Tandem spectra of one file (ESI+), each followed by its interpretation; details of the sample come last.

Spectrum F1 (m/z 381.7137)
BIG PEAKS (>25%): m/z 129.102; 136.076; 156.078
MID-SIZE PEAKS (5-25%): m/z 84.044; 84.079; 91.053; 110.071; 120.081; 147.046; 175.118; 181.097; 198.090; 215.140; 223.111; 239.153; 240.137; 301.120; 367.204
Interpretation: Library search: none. No confident formula. Low-mass fragments fit 120.081 C8H10N+, 110.071 C5H8N3+, 84.044 C4H6NO+. It comes off at 1.5 min.

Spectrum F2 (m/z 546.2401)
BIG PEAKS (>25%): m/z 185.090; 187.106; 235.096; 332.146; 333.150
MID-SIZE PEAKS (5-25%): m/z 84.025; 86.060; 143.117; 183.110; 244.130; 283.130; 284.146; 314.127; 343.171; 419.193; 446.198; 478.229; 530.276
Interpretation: Ion formula probably C22H36N5O11+. A better scan would help confirm this. (p = 0.75). It comes off at 1.5 min.
Fragment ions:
  343.171 C12H27N2O9+
  332.146 C13H22N3O7+
  283.130 C13H19N2O5+
  235.096 C13H15O4+
  185.090 C6H11N5O2+•
  183.110 C7H13N5O+•
  86.060 C4H8NO+

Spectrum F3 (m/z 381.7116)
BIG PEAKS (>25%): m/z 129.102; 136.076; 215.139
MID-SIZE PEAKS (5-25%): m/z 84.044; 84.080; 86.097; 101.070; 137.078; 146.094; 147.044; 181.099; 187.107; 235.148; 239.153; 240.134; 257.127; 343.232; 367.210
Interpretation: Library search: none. No confident formula. Low-mass fragments fit 136.076 C8H10NO+, 86.097 C5H12N+, 84.080 C5H10N+, 84.044 C4H6NO+. It comes off at 1.5 min.

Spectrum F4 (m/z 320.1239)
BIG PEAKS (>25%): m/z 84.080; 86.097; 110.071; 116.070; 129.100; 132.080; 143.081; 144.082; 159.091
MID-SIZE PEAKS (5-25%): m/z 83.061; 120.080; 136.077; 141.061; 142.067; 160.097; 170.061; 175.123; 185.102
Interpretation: Likely formula C15H17N3O5 ([M+H]+, ion C15H18N3O5+). (p = 0.80). It comes off at 1.5 min.
Fragment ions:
  175.123 C11H15N2+
  159.091 C10H11N2+
  143.081 C6H11N2O2+
  132.080 C9H10N+
  116.070 C5H10NO2+
  110.071 C5H8N3+
  86.097 C5H12N+
  83.061 C4H7N2+
Ranked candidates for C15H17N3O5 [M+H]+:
  0.43 Tryptophyl-Aspartate, NC(Cc1c[nH]c2ccccc12)C(=O)NC(CC(=O)O)C(=O)O
  0.03 aspartyltryptophan, NC(CC(=O)O)C(=O)NC(Cc1c[nH]c2ccccc12)C(=O)O
  0.54 not listed

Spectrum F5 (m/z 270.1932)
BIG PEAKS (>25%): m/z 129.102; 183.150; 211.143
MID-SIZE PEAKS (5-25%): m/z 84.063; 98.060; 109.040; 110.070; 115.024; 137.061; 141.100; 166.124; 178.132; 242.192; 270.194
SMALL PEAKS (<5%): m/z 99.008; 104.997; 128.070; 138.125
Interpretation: Ion formula probably C12H24N5O2+. (p = 0.58). It comes off at 1.6 min.
Fragment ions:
  270.194 C12H24N5O2+ precursor
  211.143 C11H19N2O2+
  183.150 C10H19N2O+
  166.124 C10H16NO+
  129.102 C6H13N2O+
  110.070 C5H8N3+
  109.040 C5H5N2O+
  98.060 C5H8NO+
Ranked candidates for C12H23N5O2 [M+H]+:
  0.38 cyclo(L-Leu-Arg), CC(C)CC1NC(=O)C(CCCNC(=N)N)NC1=O
  0.03 CCC(C)C1NC(=O)C(CCCNC(=N)N)NC1=O (in silico)
  0.59 not listed

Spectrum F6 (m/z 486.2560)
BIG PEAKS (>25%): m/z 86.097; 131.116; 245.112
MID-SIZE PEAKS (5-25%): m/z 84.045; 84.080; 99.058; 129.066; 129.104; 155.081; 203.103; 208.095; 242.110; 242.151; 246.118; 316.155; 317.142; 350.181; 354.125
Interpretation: Ion formula probably C21H36N5O8+. (p = 0.57). It comes off at 1.6 min.
Fragment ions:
  316.155 C18H22NO4+
  246.118 C8H16N5O4+
  245.112 C8H15N5O4+•
  242.151 C11H20N3O3+
  242.110 C5H16N5O6+
  203.103 C8H15N2O4+
  155.081 C7H11N2O2+
  129.066 C5H9N2O2+
  86.097 C5H12N+
  84.080 C5H10N+
  84.045 C4H6NO+

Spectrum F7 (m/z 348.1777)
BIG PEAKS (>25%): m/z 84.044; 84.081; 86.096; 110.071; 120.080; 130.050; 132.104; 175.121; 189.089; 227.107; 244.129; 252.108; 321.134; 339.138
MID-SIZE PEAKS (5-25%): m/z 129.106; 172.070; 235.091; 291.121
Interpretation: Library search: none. No confident formula. Low-mass fragments fit 130.050 C5H8NO3+, 120.080 C8H10N+, 110.071 C5H8N3+, 86.096 C5H12N+, 84.081 C5H10N+, 84.044 C4H6NO+. It comes off at 1.6 min.

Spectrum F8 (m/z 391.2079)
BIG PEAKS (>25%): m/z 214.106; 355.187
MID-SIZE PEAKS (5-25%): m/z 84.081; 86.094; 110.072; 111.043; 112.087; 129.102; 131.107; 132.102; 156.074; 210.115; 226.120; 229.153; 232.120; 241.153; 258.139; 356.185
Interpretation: Likely formula C17H30N2O8 ([M+H]+, ion C17H31N2O8+). A better scan would help confirm this. (p = 0.71). It comes off at 1.6 min.
Fragment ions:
  355.187 C17H27N2O6+
  241.153 C12H21N2O3+
  226.120 C12H18O4+•
  210.115 C14H14N2+•
  132.102 C6H14NO2+
  131.107 C7H15O2+
  129.102 C6H13N2O+
  84.081 C5H10N+

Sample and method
Organism or sample type: Actinomyces viscosus
Instrument: maXis
Study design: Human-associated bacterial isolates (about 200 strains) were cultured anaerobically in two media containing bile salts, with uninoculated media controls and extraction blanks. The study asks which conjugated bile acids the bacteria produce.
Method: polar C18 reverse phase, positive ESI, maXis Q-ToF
Strain: Actinomyces viscosus C505
Time: 72 h anaerobic incubation
Extract: methanol
Material: bacterial culture
Medium: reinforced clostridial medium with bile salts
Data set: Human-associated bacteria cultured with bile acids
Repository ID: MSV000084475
